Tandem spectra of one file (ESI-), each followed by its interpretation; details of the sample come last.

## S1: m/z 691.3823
m/z = 78.9590, int = 37, ann = O3P- / m/z = 80.0268, int = 2 / m/z = 81.0344, int = 2 / m/z = 83.0502, int = 8, ann = C5H7O- / m/z = 84.0216, int = 1
m/z = 95.0502, int = 1 / m/z = 96.9695, int = 3 / m/z = 125.0606, int = 1 / m/z = 150.9793, int = 1 / m/z = 152.9958, int = 58, ann = C3H6O5P-
m/z = 163.1130, int = 6, ann = C11H15O- / m/z = 165.1284, int = 4 / m/z = 171.0064, int = 6, ann = C3H8O6P- / m/z = 181.1229, int = 1 / m/z = 191.1083, int = 2
m/z = 209.1181, int = 100, ann = C12H17O3- / m/z = 210.1212, int = 7 / m/z = 227.0321, int = 4 / m/z = 227.1287, int = 9, ann = C12H19O4- / m/z = 245.0426, int = 2
m/z = 253.2170, int = 17, ann = C16H29O2- / m/z = 254.2206, int = 2 / m/z = 277.2181, int = 1 / m/z = 363.1210, int = 7, ann = C15H24O8P- / m/z = 437.1586, int = 7, ann = C18H30O10P-
m/z = 455.1682, int = 78, ann = C18H32O11P- / m/z = 456.1719, int = 8 / m/z = 691.3817, int = 86, ann = precursor
Result: Best ion formula, uncertain: C34H60O12P-. CE 27.5.

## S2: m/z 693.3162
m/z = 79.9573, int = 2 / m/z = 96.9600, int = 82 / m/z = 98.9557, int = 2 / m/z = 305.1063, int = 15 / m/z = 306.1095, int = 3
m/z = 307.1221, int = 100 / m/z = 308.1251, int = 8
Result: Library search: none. Tentative formulas, best first: C32H53O14S- 0.77. If C32H53O14S-: fragments: 307.1221 C13H23O6S-, 305.1063 C13H21O6S-, 96.9600 HO4S-. CE 27.5.

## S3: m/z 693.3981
m/z = 78.9590, int = 27, ann = O3P- / m/z = 80.0267, int = 2 / m/z = 81.0345, int = 2 / m/z = 83.0502, int = 9, ann = C5H7O- / m/z = 84.0217, int = 1
m/z = 95.0504, int = 1 / m/z = 96.9696, int = 2 / m/z = 109.0660, int = 1 / m/z = 125.0602, int = 1 / m/z = 135.0811, int = 1
m/z = 152.9958, int = 25, ann = C3H6O5P- / m/z = 163.1128, int = 6, ann = C11H15O- / m/z = 165.1284, int = 5, ann = C11H17O- / m/z = 171.0065, int = 5, ann = C3H8O6P- / m/z = 181.1234, int = 1
m/z = 191.1076, int = 1 / m/z = 209.1182, int = 85, ann = C12H17O3- / m/z = 210.1213, int = 5 / m/z = 227.0324, int = 1 / m/z = 227.1290, int = 13, ann = C12H19O4-
m/z = 255.2327, int = 47, ann = C16H31O2- / m/z = 256.2354, int = 3 / m/z = 363.1197, int = 1 / m/z = 437.1578, int = 1 / m/z = 483.2701, int = 2
m/z = 693.3975, int = 100, ann = precursor
Result: Best ion formula, uncertain: C34H62O12P-. CE 27.5.

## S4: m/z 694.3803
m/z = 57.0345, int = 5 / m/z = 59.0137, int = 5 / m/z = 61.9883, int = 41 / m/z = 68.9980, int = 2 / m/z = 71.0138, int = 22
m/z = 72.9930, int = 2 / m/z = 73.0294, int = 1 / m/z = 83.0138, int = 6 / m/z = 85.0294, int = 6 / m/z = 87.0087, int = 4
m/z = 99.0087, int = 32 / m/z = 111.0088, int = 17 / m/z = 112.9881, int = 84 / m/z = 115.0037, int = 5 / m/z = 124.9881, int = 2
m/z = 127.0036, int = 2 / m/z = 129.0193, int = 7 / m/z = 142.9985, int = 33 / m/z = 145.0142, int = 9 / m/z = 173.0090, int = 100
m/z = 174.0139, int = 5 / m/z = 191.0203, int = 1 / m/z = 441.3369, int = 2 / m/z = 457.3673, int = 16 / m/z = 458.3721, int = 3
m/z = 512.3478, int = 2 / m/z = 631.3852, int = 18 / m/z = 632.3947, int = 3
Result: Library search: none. No confident formula. By mass alone: 142.9985 C5H3O5-, 115.0037 C4H3O4-, 111.0088 C5H3O3-, 99.0087 C4H3O3-, 85.0294 C4H5O2-, 83.0138 C4H3O2-, 71.0138 C3H3O2-. CE 27.5.

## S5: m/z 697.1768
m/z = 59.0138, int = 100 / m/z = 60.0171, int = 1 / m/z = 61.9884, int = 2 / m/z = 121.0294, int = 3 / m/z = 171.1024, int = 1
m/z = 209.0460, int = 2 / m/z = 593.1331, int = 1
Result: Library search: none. Tentative formulas, best first: C34H33O16- 0.82. Top candidate: [M-H]- of C34H34O16. By mass alone: 59.0138 C2H3O2-. CE 27.5.

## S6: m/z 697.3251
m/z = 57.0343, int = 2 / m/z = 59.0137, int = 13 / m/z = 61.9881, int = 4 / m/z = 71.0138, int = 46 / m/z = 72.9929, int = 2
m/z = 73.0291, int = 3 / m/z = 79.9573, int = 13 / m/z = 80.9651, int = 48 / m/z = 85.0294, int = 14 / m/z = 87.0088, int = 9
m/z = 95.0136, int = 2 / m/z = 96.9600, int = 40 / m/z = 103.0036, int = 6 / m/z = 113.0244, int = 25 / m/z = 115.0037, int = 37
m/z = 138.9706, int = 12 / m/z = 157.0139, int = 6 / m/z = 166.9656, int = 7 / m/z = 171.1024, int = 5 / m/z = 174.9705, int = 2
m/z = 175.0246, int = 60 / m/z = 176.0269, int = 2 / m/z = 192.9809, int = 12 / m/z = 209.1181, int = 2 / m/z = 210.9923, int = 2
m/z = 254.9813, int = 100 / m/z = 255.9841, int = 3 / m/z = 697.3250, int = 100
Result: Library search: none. No confident formula. By mass alone: 115.0037 C4H3O4-, 113.0244 C5H5O3-, 103.0036 C3H3O4-, 87.0088 C3H3O3-, 85.0294 C4H5O2-, 71.0138 C3H3O2-, 59.0137 C2H3O2-. CE 27.5.

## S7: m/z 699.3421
m/z = 59.0138, int = 8, ann = C2H3O2- / m/z = 61.9883, int = 21 / m/z = 71.0138, int = 40, ann = C3H3O2- / m/z = 72.9931, int = 1 / m/z = 73.0293, int = 2
m/z = 79.9573, int = 18 / m/z = 80.9651, int = 44, ann = HO3S- / m/z = 85.0294, int = 11, ann = C4H5O2- / m/z = 87.0087, int = 8, ann = C3H3O3- / m/z = 95.0135, int = 2
m/z = 96.9600, int = 60, ann = HO4S- / m/z = 101.0241, int = 2 / m/z = 103.0036, int = 5, ann = C3H3O4- / m/z = 113.0245, int = 24, ann = C5H5O3- / m/z = 115.0037, int = 36, ann = C4H3O4-
m/z = 122.9756, int = 2 / m/z = 138.9706, int = 12, ann = C2H3O5S- / m/z = 157.0142, int = 4, ann = C6H5O5- / m/z = 162.9702, int = 1 / m/z = 166.9657, int = 6, ann = C3H3O6S-
m/z = 171.1020, int = 4 / m/z = 175.0245, int = 54, ann = C6H7O6- / m/z = 192.9808, int = 12, ann = C5H5O6S- / m/z = 210.9907, int = 2 / m/z = 241.0007, int = 3
m/z = 254.9814, int = 83, ann = C6H7O9S- / m/z = 255.9828, int = 4 / m/z = 699.3434, int = 100, ann = precursor
Result: Best ion formula, uncertain: C35H55O12S-. Confidence 0.59. CE 27.5.

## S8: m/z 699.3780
m/z = 59.0136, int = 1 / m/z = 61.9883, int = 6 / m/z = 71.0137, int = 2, ann = C3H3O2- / m/z = 78.9589, int = 1 / m/z = 79.9573, int = 10
m/z = 80.9650, int = 5, ann = HO3S- / m/z = 83.0139, int = 1 / m/z = 85.0294, int = 1 / m/z = 87.0085, int = 2 / m/z = 96.9600, int = 55, ann = HO4S-
m/z = 101.0242, int = 2 / m/z = 113.0242, int = 1 / m/z = 122.9761, int = 1 / m/z = 138.9705, int = 4, ann = C2H3O5S- / m/z = 150.9706, int = 1
m/z = 166.9655, int = 1 / m/z = 171.1023, int = 2 / m/z = 241.0020, int = 8, ann = C6H9O8S- / m/z = 253.0929, int = 1 / m/z = 699.3775, int = 100, ann = precursor
Result: Best ion formula, uncertain: C36H59O11S-. Confidence 0.65. CE 27.5.

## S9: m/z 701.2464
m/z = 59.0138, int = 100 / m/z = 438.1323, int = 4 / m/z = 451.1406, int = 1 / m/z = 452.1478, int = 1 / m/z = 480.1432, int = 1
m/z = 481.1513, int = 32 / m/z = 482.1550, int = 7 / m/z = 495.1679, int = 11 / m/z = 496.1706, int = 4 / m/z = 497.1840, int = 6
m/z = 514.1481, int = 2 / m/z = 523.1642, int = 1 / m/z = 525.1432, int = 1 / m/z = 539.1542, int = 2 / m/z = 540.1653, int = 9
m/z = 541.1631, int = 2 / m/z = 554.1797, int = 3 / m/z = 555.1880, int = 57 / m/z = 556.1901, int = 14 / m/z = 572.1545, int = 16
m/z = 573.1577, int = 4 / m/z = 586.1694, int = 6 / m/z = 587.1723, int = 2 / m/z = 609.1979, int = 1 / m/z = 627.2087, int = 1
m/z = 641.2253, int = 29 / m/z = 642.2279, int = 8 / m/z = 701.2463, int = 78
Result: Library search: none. No confident formula. Losses from the precursor: C2H4O2 to 641.2253, C6H10O4 to 555.1880. By mass alone: 59.0138 C2H3O2-. CE 27.5.

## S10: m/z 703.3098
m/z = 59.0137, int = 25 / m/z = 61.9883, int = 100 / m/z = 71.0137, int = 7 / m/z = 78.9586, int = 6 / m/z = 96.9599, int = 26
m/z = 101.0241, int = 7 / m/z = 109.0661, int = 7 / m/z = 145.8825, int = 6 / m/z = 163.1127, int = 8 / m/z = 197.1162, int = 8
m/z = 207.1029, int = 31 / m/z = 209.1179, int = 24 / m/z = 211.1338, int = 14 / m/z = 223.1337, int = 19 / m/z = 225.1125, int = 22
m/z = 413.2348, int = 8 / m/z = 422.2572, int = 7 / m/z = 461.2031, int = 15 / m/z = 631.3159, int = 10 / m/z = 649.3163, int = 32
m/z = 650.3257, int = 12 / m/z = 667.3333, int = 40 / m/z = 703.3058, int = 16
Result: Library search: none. No confident formula. Losses from the precursor: HCl to 667.3333. By mass alone: 109.0661 C7H9O-, 101.0241 C4H5O3-, 71.0137 C3H3O2-, 59.0137 C2H3O2-. CE 27.5.

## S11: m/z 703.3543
m/z = 59.0138, int = 12, ann = C2H3O2- / m/z = 61.9883, int = 4 / m/z = 71.0138, int = 9, ann = C3H3O2- / m/z = 83.0502, int = 7, ann = C5H7O- / m/z = 89.0244, int = 4
m/z = 97.0294, int = 5, ann = C5H5O2- / m/z = 101.0241, int = 6, ann = C4H5O3- / m/z = 109.0659, int = 23, ann = C7H9O- / m/z = 135.0816, int = 4, ann = C9H11O- / m/z = 163.1129, int = 19, ann = C11H15O-
m/z = 165.1285, int = 4 / m/z = 181.1233, int = 4, ann = C11H17O2- / m/z = 197.1183, int = 6, ann = C11H17O3- / m/z = 207.1024, int = 58, ann = C12H15O3- / m/z = 208.1059, int = 4
m/z = 209.1181, int = 100, ann = C12H17O3- / m/z = 210.1213, int = 6 / m/z = 225.1130, int = 27, ann = C12H17O4- / m/z = 227.1282, int = 15 / m/z = 253.0931, int = 11, ann = C9H17O8-
m/z = 399.2187, int = 5 / m/z = 417.2274, int = 6 / m/z = 443.1906, int = 4 / m/z = 461.2041, int = 10, ann = C21H33O11- / m/z = 635.3068, int = 14, ann = C33H47O12- (CH8O3 lost)
m/z = 653.3160, int = 14 / m/z = 671.3274, int = 24, ann = C33H51O14- (CH4O lost) / m/z = 672.3307, int = 4
Result: Best ion formula, uncertain: C34H55O15-. Confidence 0.63. CE 27.5.

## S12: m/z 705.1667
m/z = 59.0137, int = 7, ann = C2H3O2- / m/z = 125.0243, int = 10, ann = C6H5O3- / m/z = 137.0246, int = 8, ann = C7H5O3- / m/z = 171.0448, int = 6, ann = C11H7O2- / m/z = 174.0322, int = 8, ann = C10H6O3-•
m/z = 187.0404, int = 6, ann = C11H7O3- / m/z = 188.0477, int = 13, ann = C11H8O3-• / m/z = 189.0554, int = 19, ann = C11H9O3- / m/z = 199.0398, int = 19, ann = C12H7O3- / m/z = 203.0348, int = 5, ann = C11H7O4-
m/z = 215.0351, int = 8, ann = C12H7O4- / m/z = 217.0503, int = 35, ann = C12H9O4- / m/z = 227.0347, int = 75, ann = C13H7O4- / m/z = 228.0397, int = 6 / m/z = 243.0294, int = 11, ann = C13H7O5-
m/z = 245.0452, int = 18, ann = C13H9O5- / m/z = 261.0396, int = 5 / m/z = 271.0246, int = 17 / m/z = 281.0459, int = 8, ann = C16H9O5- / m/z = 295.1028, int = 7
m/z = 347.0557, int = 6, ann = C20H11O6- / m/z = 365.0668, int = 7, ann = C20H13O7- / m/z = 391.0449, int = 7 / m/z = 409.0553, int = 8 / m/z = 549.1254, int = 20, ann = C25H25O14-
m/z = 567.1321, int = 7 / m/z = 687.1562, int = 12, ann = C32H31O17- (H2O lost) / m/z = 705.1656, int = 100, ann = precursor
Result: Best ion formula, uncertain: C32H33O18-. Confidence 0.73. CE 27.5.

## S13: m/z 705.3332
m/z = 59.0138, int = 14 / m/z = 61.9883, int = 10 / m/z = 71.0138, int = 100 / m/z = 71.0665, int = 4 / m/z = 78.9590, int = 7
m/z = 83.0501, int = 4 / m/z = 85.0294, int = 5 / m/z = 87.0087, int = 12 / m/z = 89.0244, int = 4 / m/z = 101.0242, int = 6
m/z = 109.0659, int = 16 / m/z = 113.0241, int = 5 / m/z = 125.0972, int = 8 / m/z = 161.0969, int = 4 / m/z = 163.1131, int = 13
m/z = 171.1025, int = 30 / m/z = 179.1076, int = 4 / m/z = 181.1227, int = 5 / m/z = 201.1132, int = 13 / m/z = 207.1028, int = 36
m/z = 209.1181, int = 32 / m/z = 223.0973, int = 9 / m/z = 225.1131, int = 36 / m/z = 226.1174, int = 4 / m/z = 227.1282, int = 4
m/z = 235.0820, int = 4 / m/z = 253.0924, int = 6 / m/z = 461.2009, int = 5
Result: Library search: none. No confident formula. By mass alone: 163.1131 C11H15O-, 125.0972 C8H13O-, 109.0659 C7H9O-, 101.0242 C4H5O3-, 87.0087 C3H3O3-, 71.0138 C3H3O2-, 59.0138 C2H3O2-. CE 27.5.

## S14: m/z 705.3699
m/z = 59.0137, int = 2 / m/z = 71.0138, int = 2 / m/z = 80.0269, int = 1 / m/z = 81.0346, int = 1 / m/z = 83.0502, int = 4, ann = C5H7O-
m/z = 89.0245, int = 2 / m/z = 101.0243, int = 1 / m/z = 163.1128, int = 4 / m/z = 165.1283, int = 2 / m/z = 209.1181, int = 100, ann = C12H17O3-
m/z = 210.1215, int = 6 / m/z = 227.1286, int = 14, ann = C12H19O4- / m/z = 228.1319, int = 1 / m/z = 235.0818, int = 2 / m/z = 253.0926, int = 5, ann = C9H17O8-
m/z = 445.2069, int = 2
Result: Best ion formula, uncertain: C34H57O15-. Confidence 0.51. CE 27.5.

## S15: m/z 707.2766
m/z = 59.0138, int = 100, ann = C2H3O2- / m/z = 71.0138, int = 14, ann = C3H3O2- / m/z = 73.0294, int = 6, ann = C3H5O2- / m/z = 79.9574, int = 2 / m/z = 83.0137, int = 2
m/z = 85.0294, int = 5, ann = C4H5O2- / m/z = 89.0244, int = 8, ann = C3H5O3- / m/z = 95.0138, int = 2 / m/z = 96.9601, int = 5 / m/z = 101.0243, int = 7, ann = C4H5O3-
m/z = 113.0245, int = 11, ann = C5H5O3- / m/z = 119.0350, int = 3 / m/z = 125.0247, int = 2 / m/z = 131.0353, int = 1 / m/z = 143.0349, int = 2
m/z = 161.0456, int = 3 / m/z = 179.0565, int = 1 / m/z = 243.9680, int = 2 / m/z = 289.0728, int = 2 / m/z = 499.2545, int = 14, ann = C25H39O10-
m/z = 500.2613, int = 2 / m/z = 517.2655, int = 23, ann = C25H41O11- / m/z = 518.2686, int = 4 / m/z = 535.2759, int = 4, ann = C25H43O12- / m/z = 559.2743, int = 13
m/z = 560.2794, int = 2 / m/z = 577.2853, int = 9 / m/z = 578.2920, int = 2
Result: Best ion formula, uncertain: C31H47O18-. Confidence 0.81. CE 27.5.

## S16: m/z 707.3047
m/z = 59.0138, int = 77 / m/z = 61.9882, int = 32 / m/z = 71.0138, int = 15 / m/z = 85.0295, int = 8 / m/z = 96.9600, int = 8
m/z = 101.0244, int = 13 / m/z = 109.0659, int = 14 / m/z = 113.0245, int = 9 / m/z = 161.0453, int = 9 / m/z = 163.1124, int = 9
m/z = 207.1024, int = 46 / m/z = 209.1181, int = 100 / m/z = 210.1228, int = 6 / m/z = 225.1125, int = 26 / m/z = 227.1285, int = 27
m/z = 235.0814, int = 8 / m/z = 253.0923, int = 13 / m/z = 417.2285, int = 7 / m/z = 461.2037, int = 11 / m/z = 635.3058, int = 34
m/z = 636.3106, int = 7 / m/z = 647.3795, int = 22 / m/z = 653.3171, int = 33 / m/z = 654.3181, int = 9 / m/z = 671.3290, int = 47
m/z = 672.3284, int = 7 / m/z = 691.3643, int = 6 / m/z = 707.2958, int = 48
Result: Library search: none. No confident formula. Losses from the precursor: HCl to 671.3290. By mass alone: 113.0245 C5H5O3-, 109.0659 C7H9O-, 101.0244 C4H5O3-, 85.0295 C4H5O2-, 71.0138 C3H3O2-, 59.0138 C2H3O2-. CE 27.5.

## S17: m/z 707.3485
m/z = 59.0138, int = 21, ann = C2H3O2- / m/z = 61.9883, int = 8 / m/z = 71.0138, int = 80, ann = C3H3O2- / m/z = 73.0294, int = 6, ann = C3H5O2- / m/z = 83.0502, int = 5, ann = C5H7O-
m/z = 85.0295, int = 5, ann = C4H5O2- / m/z = 89.0244, int = 8, ann = C3H5O3- / m/z = 96.9600, int = 7 / m/z = 101.0243, int = 8, ann = C4H5O3- / m/z = 109.0655, int = 6, ann = C7H9O-
m/z = 113.0244, int = 7, ann = C5H5O3- / m/z = 123.0452, int = 5, ann = C7H7O2- / m/z = 125.0245, int = 5, ann = C6H5O3- / m/z = 163.1129, int = 10, ann = C11H15O- / m/z = 171.1026, int = 48, ann = C9H15O3-
m/z = 199.0975, int = 8, ann = C10H15O4- / m/z = 201.1130, int = 39, ann = C10H17O4- / m/z = 207.1025, int = 23, ann = C12H15O3- / m/z = 209.1181, int = 100, ann = C12H17O3- / m/z = 210.1217, int = 7
m/z = 225.1129, int = 22, ann = C12H17O4- / m/z = 227.1288, int = 14, ann = C12H19O4- / m/z = 235.0817, int = 5 / m/z = 253.0931, int = 11, ann = C9H17O8- / m/z = 461.2028, int = 5, ann = C21H33O11-
m/z = 485.3257, int = 5 / m/z = 671.3297, int = 5, ann = C33H51O14- (2 H2O lost) / m/z = 707.3449, int = 7, ann = precursor
Result: C33H55O16-; most likely C33H56O16 as [M-H]-. No structure assigned. Confidence 0.85. CE 27.5.

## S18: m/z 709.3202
m/z = 59.0137, int = 11, ann = C2H3O2- / m/z = 71.0138, int = 11, ann = C3H3O2- / m/z = 83.0503, int = 3 / m/z = 89.0245, int = 4, ann = C3H5O3- / m/z = 97.0294, int = 4
m/z = 101.0244, int = 7, ann = C4H5O3- / m/z = 109.0659, int = 19, ann = C7H9O- / m/z = 113.0246, int = 3 / m/z = 163.1126, int = 11, ann = C11H15O- / m/z = 171.1023, int = 2
m/z = 183.1388, int = 21, ann = C11H19O2- / m/z = 207.1023, int = 54, ann = C12H15O3- / m/z = 209.1178, int = 12, ann = C12H17O3- / m/z = 211.1337, int = 100, ann = C12H19O3- / m/z = 212.1370, int = 7
m/z = 225.1128, int = 27, ann = C12H17O4- / m/z = 227.1285, int = 4 / m/z = 235.0822, int = 5, ann = C9H15O7- / m/z = 253.0927, int = 12, ann = C9H17O8- / m/z = 373.2368, int = 5
m/z = 383.2226, int = 4 / m/z = 391.2479, int = 3 / m/z = 401.2330, int = 8, ann = C18H38ClO7- / m/z = 419.2453, int = 3 / m/z = 461.2023, int = 10, ann = C21H33O11-
m/z = 637.3219, int = 11 / m/z = 655.3331, int = 17, ann = C33H51O13- (H3ClO lost) / m/z = 656.3392, int = 6
Result: Tentatively the lipid MGDG 24:4;O4 (C33H54O14, [M+Cl]-). Confidence 0.51. CE 27.5.

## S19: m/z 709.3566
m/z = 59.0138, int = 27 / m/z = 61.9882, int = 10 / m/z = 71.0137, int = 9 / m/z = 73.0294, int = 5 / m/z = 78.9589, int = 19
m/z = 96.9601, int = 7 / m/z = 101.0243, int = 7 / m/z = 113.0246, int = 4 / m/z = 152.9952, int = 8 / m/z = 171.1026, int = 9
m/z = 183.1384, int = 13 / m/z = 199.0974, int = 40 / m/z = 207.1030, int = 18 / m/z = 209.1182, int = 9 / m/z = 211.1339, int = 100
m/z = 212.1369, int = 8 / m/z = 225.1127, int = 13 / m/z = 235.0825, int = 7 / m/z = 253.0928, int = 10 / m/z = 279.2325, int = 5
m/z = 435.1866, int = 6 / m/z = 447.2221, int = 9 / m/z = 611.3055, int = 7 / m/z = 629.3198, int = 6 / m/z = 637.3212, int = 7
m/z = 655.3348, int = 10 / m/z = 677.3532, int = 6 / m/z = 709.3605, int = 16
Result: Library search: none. No confident formula. By mass alone: 101.0243 C4H5O3-, 71.0137 C3H3O2-, 59.0138 C2H3O2-. CE 27.5.

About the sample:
Source given for the study: Camellia sinensis
Mass spectrometer: Q Exactive
Data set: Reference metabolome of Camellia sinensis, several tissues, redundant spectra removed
